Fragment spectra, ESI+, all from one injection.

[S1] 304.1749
70.0654 176 C4H8N+
72.0810 102 C4H10N+
86.0964 138 C5H12N+
98.0598 138 C5H8NO+
110.0711 119 C5H8N3+
120.0805 284 C8H10N+
217.1334 329 C13H17N2O+ (loss of C2H5N3O)
245.1282 999 C14H17N2O2+ (loss of CH5N3)
287.1495 184 C15H19N4O2+ (loss of NH3)
304.1766 908 precursor
Result: Likely N=C(N)NCCCC1NC(=O)C(Cc2ccccc2)NC1=O or a close isomer (C15H21N5O2, [M+H]+). Likely class: Carboxylic acids and derivatives. Retention 1.1 min.
Possible structures for C15H21N5O2 [M+H]+ (probability): N=C(N)NCCCC1NC(=O)C(Cc2ccccc2)NC1=O: 73%; other: 27%

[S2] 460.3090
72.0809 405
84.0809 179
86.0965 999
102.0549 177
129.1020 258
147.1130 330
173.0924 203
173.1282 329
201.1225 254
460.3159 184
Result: Fragments with one fitting formula: 173.0924 C7H13N2O3+, 147.1130 C6H15N2O2+, 102.0549 C4H8NO2+, 86.0965 C5H12N+, 84.0809 C5H10N+, 72.0809 C4H10N+. Commonly read as 86.0965 (leucine or isoleucine immonium), 84.0809 (lysine or pipecolate immonium), though other structures fit. No confident formula. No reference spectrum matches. Retention 1.2 min.

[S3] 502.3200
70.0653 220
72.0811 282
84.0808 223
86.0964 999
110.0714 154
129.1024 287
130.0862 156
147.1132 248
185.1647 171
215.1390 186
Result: Fragments with one fitting formula: 147.1132 C6H15N2O2+, 130.0862 C6H12NO2+, 110.0714 C5H8N3+, 86.0964 C5H12N+, 84.0808 C5H10N+, 72.0811 C4H10N+, 70.0653 C4H8N+. Commonly read as 110.0714 (histidine immonium), 86.0964 (leucine or isoleucine immonium), 84.0808 (lysine or pipecolate immonium), though other structures fit. No confident formula. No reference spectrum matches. Retention 1.2 min.

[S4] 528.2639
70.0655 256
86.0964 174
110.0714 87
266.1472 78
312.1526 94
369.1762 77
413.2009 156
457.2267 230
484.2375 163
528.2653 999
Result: Fragments with one fitting formula: 110.0714 C5H8N3+, 86.0964 C5H12N+, 70.0655 C4H8N+. Commonly read as 110.0714 (histidine immonium), 86.0964 (leucine or isoleucine immonium), 70.0655 (proline immonium), though other structures fit. No confident formula. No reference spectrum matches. Retention 1.3 min.

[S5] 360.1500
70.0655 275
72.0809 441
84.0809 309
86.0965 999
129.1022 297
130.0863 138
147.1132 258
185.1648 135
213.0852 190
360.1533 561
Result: Fragments with one fitting formula: 147.1132 C6H15N2O2+, 130.0863 C6H12NO2+, 86.0965 C5H12N+, 84.0809 C5H10N+, 72.0809 C4H10N+, 70.0655 C4H8N+. Commonly read as 86.0965 (leucine or isoleucine immonium), 84.0809 (lysine or pipecolate immonium), 70.0655 (proline immonium), though other structures fit. Tentative formulas, best first: C15H27N3O3PS+ 0.13. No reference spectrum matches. Retention 1.3 min.

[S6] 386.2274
70.0655 734 C4H8N+
72.0811 370 C4H10N+
84.0810 529 C5H10N+
86.0965 599 C5H12N+
95.0604 213 C5H7N2+
110.0715 828 C5H8N3+
156.0769 262 C6H10N3O2+
169.0972 233 C8H13N2O2+
340.2243 325 C17H30N3O4+ (loss of CH2O2)
386.2292 999 precursor
Result: Ion formula probably C18H32N3O6+. Retention 1.4 min.

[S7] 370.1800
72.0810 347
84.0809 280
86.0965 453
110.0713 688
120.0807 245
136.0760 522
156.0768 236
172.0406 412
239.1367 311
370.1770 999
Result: Fragments with one fitting formula: 156.0768 C6H10N3O2+, 136.0760 C8H10NO+, 120.0807 C8H10N+, 110.0713 C5H8N3+, 86.0965 C5H12N+, 84.0809 C5H10N+, 72.0810 C4H10N+. Commonly read as 136.0760 (tyrosine immonium), 120.0807 (phenylalanine immonium), 110.0713 (histidine immonium), though other structures fit. No confident formula. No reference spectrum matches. Retention 1.4 min.

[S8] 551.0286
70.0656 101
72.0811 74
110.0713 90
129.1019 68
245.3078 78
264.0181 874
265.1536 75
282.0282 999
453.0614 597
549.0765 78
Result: Fragments with one fitting formula: 110.0713 C5H8N3+, 72.0811 C4H10N+, 70.0656 C4H8N+. No confident formula. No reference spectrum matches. Retention 1.5 min.

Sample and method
Organism or sample type: Mus musculus
Acquired on: Q Exactive
Preparation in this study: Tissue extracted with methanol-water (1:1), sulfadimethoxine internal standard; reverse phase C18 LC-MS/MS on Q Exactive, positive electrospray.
Extract: methanol-water (1:1)
Method: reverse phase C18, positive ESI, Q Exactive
Material: caecum
Study: ABX 3D Mouse Plates 1-16
Tags: 3DMouse
